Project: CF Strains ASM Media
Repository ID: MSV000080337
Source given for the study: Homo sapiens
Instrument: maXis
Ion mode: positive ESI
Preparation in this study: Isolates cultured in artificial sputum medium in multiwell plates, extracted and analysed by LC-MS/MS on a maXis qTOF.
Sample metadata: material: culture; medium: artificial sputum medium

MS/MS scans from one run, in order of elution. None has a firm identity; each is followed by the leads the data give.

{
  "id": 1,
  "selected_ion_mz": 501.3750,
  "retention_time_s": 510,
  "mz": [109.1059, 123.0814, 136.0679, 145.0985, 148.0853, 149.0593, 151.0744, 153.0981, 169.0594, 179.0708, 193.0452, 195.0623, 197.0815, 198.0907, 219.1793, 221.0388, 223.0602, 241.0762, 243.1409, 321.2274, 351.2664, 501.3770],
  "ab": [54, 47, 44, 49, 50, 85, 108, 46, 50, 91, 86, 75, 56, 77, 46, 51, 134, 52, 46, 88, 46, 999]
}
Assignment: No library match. No confident formula. By mass alone: 123.0814 C8H11O+.

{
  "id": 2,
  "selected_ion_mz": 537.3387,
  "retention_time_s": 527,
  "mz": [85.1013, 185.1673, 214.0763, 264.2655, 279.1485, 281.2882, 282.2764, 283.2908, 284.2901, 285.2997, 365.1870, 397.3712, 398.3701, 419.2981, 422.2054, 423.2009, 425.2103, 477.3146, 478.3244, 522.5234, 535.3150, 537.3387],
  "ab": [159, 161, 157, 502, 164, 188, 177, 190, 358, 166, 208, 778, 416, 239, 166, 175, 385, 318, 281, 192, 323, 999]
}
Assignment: Ion formula probably C28H50NaO8+. The call may need more than this one scan. Much of the strong signal is not assigned to this ion.

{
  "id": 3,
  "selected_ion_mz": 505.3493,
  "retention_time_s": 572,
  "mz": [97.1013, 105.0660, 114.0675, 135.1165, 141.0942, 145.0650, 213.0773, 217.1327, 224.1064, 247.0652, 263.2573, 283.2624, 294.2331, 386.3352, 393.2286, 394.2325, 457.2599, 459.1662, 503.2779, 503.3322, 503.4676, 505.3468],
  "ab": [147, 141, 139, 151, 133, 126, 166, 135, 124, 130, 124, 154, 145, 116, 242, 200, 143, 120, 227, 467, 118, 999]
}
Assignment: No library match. No confident formula. By mass alone: 97.1013 C7H13+.
